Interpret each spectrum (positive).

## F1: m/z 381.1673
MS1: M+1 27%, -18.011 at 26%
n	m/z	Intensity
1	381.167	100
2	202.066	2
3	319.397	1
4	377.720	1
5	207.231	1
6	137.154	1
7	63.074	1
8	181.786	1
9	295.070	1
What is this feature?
Best ion formula, uncertain: C21H26NaO5+. This ion alone may not settle the call. Retention 590 s. CE 23.

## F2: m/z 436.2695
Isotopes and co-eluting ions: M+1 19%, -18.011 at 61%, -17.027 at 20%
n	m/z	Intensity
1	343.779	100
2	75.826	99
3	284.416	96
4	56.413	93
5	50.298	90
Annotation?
Best ion formula, uncertain: C24H38NO6+. This ion alone may not settle the call. Much of the strong signal is not assigned to this ion. Retention 591 s. CE 23.

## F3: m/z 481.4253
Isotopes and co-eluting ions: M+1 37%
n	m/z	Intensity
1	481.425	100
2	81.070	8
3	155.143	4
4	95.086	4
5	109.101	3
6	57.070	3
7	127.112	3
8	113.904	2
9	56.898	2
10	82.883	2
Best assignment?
The ion is C30H57O4+. This scan alone may not settle the call. Retention 592 s. CE 23.
Annotated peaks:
57.070 = C4H9+
81.070 = C6H9+
95.086 = C7H11+
109.101 = C8H13+
127.112 = C8H15O+
155.143 = C10H19O+
481.425 = C30H57O4+ (precursor)

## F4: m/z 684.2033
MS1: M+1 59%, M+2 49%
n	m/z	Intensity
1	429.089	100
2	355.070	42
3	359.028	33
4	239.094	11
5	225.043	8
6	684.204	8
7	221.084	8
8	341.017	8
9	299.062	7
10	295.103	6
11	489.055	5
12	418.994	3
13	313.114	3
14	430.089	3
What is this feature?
Likely siloxane background ion. Retention 593 s. CE 23.

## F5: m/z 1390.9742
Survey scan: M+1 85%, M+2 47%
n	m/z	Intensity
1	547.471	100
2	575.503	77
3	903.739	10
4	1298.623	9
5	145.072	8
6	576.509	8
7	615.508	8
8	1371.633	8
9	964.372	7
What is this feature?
Best ion formula, uncertain: C75H142NO17P2+. Much of the strong signal is not assigned to this ion. Retention 593 s. CE 23.

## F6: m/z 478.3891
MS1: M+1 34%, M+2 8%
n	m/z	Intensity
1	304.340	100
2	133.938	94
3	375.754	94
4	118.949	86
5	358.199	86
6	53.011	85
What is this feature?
Best ion formula, uncertain: C29H52NO4+. This scan alone may not settle the call. Much of the strong signal is not assigned to this ion. Retention 593 s. CE 23.

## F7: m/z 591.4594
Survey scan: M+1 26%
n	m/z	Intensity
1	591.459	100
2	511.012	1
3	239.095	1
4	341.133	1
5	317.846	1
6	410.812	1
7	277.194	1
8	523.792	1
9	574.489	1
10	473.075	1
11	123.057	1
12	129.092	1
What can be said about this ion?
Best ion formula, uncertain: C34H64NaO6+. This scan alone may not settle the call. Retention 594 s. CE 23.

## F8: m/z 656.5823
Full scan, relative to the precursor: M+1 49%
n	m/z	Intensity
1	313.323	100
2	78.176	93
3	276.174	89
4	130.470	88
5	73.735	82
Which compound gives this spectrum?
Best ion formula, uncertain: C39H78NO6+. This scan alone may not settle the call. Much of the strong signal is not assigned to this ion. Retention 594 s. CE 23.

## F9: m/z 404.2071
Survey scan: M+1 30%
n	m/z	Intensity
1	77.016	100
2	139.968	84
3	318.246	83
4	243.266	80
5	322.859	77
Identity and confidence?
Best ion formula, uncertain: C22H30NO6+. This scan alone may not settle the call. Much of the strong signal is not assigned to this ion. Retention 595 s. CE 23.

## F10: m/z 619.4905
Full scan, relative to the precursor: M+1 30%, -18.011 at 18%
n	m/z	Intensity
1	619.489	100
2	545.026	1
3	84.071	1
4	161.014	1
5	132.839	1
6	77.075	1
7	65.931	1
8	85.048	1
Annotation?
Best ion formula, uncertain: C36H68NaO6+. This scan alone may not settle the call. Retention 595 s. CE 23.

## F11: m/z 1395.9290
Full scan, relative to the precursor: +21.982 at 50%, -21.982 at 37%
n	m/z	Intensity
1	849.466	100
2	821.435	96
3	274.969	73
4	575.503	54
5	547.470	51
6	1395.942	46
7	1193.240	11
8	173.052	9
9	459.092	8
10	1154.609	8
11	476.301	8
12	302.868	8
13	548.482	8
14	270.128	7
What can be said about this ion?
Best ion formula, uncertain: C75H138NaO17P2+. This ion alone may not settle the call. Much of the strong signal is not assigned to this ion. Retention 596 s. CE 23.

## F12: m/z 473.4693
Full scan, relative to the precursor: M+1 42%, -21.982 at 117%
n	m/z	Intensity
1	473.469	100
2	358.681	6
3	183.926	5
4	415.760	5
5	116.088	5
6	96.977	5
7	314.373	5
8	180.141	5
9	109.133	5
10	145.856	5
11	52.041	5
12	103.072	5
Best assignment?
The ion is C31H62NaO+. This ion alone may not settle the call. Retention 596 s. CE 23.

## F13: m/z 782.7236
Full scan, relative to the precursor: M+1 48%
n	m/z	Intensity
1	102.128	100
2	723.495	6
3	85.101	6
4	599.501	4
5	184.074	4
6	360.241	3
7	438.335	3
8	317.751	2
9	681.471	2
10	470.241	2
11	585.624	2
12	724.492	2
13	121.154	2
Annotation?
Best ion formula, uncertain: C48H96NO6+. This scan alone may not settle the call. Retention 597 s. CE 23.
Annotated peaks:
85.101 = C6H13+

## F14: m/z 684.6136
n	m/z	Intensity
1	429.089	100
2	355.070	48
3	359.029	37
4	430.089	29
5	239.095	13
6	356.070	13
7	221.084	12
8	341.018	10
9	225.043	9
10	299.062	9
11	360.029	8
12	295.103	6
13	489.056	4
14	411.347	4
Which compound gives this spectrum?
Likely siloxane background ion. The spectrum may be mixed. Retention 597 s. CE 23.

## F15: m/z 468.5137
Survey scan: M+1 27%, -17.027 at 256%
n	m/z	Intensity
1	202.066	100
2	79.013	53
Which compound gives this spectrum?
Best ion formula, uncertain: C31H66NO+. This scan alone may not settle the call. Retention 597 s. CE 23.

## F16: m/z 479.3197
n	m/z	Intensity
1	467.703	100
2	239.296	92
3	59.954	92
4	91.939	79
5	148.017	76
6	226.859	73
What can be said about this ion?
Best ion formula, uncertain: C27H44NO6+. The selected precursor is its M+1 isotope peak. The spectrum may be mixed. Retention 599 s. CE 23.

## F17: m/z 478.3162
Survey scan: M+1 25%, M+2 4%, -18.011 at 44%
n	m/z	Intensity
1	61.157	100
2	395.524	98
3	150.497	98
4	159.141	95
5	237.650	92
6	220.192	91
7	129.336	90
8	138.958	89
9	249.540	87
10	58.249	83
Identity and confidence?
Best ion formula, uncertain: C27H44NO6+. This scan alone may not settle the call. Much of the strong signal is not assigned to this ion. Retention 600 s. CE 23.

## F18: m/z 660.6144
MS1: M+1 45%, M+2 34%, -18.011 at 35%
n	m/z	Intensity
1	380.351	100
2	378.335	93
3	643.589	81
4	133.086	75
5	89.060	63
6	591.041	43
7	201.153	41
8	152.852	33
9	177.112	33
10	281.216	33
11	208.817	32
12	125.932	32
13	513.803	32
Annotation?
Likely inorganic or metal-containing ion. This scan alone may not settle the call. Retention 600 s. CE 23.

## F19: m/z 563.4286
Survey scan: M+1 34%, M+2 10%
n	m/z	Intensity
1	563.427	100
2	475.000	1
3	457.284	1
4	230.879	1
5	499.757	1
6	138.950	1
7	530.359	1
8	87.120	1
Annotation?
The ion is C32H60NaO6+. This ion alone may not settle the call. Retention 600 s. CE 23.

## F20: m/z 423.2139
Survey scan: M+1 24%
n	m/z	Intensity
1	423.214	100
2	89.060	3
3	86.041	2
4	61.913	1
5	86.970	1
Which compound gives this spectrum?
Best ion formula, uncertain: C24H32NaO5+. This ion alone may not settle the call. Retention 601 s. CE 23.

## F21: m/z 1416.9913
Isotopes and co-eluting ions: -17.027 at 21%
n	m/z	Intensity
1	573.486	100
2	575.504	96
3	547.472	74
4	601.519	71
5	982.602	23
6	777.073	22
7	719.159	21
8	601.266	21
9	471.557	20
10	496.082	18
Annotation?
Best ion formula, uncertain: C77H144NO17P2+. Much of the strong signal is not assigned to this ion. Retention 602 s. CE 23.

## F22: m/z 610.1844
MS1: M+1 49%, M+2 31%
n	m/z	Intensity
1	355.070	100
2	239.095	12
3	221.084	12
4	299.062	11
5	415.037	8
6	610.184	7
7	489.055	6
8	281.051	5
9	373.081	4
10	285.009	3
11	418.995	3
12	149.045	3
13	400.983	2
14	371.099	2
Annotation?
Likely siloxane background ion. Retention 602 s. CE 23.

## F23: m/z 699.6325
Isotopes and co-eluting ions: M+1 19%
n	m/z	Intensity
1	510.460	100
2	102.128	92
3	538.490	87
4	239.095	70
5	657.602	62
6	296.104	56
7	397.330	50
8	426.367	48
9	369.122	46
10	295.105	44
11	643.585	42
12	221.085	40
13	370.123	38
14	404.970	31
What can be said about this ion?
The ion is C42H84NO6+. The selected precursor is its M+1 isotope peak. Retention 602 s. CE 23.

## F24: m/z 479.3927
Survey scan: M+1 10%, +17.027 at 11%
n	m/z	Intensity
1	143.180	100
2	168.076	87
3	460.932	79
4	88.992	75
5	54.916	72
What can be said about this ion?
Best ion formula, uncertain: C29H52NO4+. The selected precursor is its M+1 isotope peak. Retention 603 s. CE 23.

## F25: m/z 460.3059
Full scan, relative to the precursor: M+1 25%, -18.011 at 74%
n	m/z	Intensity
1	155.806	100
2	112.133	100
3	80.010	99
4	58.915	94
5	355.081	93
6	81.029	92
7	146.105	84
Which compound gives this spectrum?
Best ion formula, uncertain: C27H42NO5+. This ion alone may not settle the call. Much of the strong signal is not assigned to this ion. Retention 604 s. CE 23.

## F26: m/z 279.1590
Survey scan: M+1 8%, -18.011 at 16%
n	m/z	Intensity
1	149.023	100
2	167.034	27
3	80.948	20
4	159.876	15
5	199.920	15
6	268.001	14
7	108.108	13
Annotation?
The ion is C16H23O4+. This scan alone may not settle the call. Retention 604 s. CE 23.
Annotated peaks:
149.023 = C8H5O3+
167.034 = C8H7O4+
Possible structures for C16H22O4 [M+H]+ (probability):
Diisobutyl phthalate, CC(C)COC(=O)c1ccccc1C(=O)OCC(C)C 0.19
Octyl hydrogen phthalate, CCCCCCCCOC(=O)c1ccccc1C(=O)O 0.06
Dibutyl phthalate, CCCCOC(=O)c1ccccc1C(=O)OCCCC 0.04
something else 0.71

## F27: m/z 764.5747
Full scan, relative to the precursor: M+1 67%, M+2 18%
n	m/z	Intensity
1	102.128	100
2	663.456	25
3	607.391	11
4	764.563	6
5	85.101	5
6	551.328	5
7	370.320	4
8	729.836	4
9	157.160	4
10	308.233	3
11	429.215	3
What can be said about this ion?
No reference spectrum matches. Formula: undetermined. Retention 604 s. CE 23.

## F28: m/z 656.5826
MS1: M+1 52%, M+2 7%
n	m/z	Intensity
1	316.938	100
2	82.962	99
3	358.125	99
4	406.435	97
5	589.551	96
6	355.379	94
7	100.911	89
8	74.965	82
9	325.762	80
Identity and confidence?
Likely inorganic or metal-containing ion. Retention 605 s. CE 23.

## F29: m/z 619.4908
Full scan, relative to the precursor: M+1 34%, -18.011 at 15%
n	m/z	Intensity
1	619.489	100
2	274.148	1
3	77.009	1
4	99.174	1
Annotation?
Best ion formula, uncertain: C36H68NaO6+. This scan alone may not settle the call. Retention 605 s. CE 23.

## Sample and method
Organism: Homo sapiens
MS platform: Thermo Orbitrap Exploris 240
Strain: HFF-hTERT fibroblasts
Material: cultured fibroblast cells
Treatment: mock infection
Time: 48 hours post infection
Sample: infection status: Uninfected
Project: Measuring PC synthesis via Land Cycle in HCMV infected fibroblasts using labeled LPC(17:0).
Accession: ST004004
